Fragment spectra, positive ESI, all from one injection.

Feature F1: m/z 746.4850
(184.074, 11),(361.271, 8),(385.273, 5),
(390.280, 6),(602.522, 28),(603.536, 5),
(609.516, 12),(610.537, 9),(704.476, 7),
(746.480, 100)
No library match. Tentative formulas, best first: C39H74NO8P2+ (94% of fragment height). Losses from the precursor: C2H2O to 704.476. It comes off at 9.1 min.

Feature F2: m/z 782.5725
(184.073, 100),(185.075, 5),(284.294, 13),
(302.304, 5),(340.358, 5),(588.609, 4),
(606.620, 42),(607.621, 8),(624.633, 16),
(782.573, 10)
Ion C44H81NO8P+, likely [M+H]+ of C44H80NO8P; structure open. Class: Glycerophospholipids. Estimated probability 0.87. It comes off at 9.3 min.
Peak assignments: 284.294 C18H38NO+; 302.304 C18H40NO2+; 340.358 C22H46NO+; 588.609 C40H78NO+

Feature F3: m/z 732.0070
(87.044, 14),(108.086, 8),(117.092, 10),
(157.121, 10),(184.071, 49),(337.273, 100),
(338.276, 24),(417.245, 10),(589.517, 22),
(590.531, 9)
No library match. No formula scored well. Small ions: 117.092 C6H13O2+, 87.044 C4H7O2+. It comes off at 9.6 min.

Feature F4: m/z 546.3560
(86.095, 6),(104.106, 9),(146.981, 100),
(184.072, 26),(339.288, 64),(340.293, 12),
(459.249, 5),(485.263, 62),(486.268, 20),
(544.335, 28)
The ion is C28H53NO7P+. It comes off at 6.6 min.

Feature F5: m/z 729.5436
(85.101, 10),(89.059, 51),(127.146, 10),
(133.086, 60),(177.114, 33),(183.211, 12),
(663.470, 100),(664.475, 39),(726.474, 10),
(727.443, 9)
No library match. No formula scored well. Small ions: 127.146 C9H19+, 89.059 C4H9O2+, 85.101 C6H13+. Commonly read as 89.059 (polyethylene glycol unit), though other structures fit. It comes off at 7.4 min.

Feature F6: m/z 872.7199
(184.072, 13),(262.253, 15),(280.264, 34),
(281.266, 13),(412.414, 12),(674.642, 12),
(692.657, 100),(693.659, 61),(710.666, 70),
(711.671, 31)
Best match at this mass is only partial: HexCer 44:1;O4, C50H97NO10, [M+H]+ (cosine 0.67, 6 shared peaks). No formula scored well. Losses from the precursor: C6H10O5 to 710.666, C6H12O6 to 692.657. It comes off at 9.8 min.

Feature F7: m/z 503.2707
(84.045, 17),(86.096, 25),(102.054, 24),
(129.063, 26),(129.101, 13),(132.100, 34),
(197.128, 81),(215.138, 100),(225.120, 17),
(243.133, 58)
Ion C22H39N4O9+, likely [M+H]+ of C22H38N4O9; structure open. Class: Polypeptides. Estimated probability 0.89. It comes off at 3.3 min.
Peak assignments: 84.045 C4H6NO+; 86.096 C5H12N+; 102.054 C4H8NO2+; 129.063 C5H9N2O2+; 129.101 C6H13N2O+; 132.100 C6H14NO2+; 197.128 C10H17N2O2+; 215.138 C10H19N2O3+; 225.120 C11H17N2O3+
Possible structures for C22H38N4O9 [M+H]+ (probability): CC(C)CC(N)C(=O)NC(CCC(=O)O)C(=O)NC(CCC(=O)O)C(=O)NC(CC(C)C)C(=O)O (0.14); something else (0.86)

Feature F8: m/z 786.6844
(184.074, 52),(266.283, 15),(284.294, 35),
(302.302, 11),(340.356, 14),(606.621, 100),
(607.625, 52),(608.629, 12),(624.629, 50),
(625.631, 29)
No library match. No formula scored well. Losses from the precursor: C6H10O5 to 624.629, C6H12O6 to 606.621. It comes off at 9.4 min.

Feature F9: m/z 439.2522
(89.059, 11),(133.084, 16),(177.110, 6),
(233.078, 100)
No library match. Tentative formulas, best first: C22H41NaO5P+ (100% of fragment height). Small ions: 89.059 C4H9O2+. It comes off at 3.8 min.

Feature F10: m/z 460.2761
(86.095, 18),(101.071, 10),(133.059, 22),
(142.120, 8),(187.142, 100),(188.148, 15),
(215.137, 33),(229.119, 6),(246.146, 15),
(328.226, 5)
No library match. No formula scored well. Small ions: 101.071 C4H9N2O+, 86.095 C5H12N+. Commonly read as 86.095 (leucine or isoleucine immonium), though other structures fit. It comes off at 2.2 min.

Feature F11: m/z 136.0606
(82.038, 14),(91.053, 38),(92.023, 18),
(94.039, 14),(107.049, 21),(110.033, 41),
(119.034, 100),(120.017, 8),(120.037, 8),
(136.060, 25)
The ion is C5H6N5+. Class: Imidazopyrimidines. This scan alone may not settle the call. Estimated probability 0.98. It comes off at 0.3 min.
Peak assignments: 82.038 C3H4N3+ (loss of C2H2N2); 92.023 C4H2N3+ (loss of CH4N2); 94.039 C4H4N3+ (loss of CH2N2); 119.034 C5H3N4+ (loss of NH3); 136.060 precursor

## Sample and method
Organism or sample type: Homo sapiens
Instrument: maXis
Treatment: after probiotic supplement
Clinical group: pregnant
Material: vaginal swab
Method: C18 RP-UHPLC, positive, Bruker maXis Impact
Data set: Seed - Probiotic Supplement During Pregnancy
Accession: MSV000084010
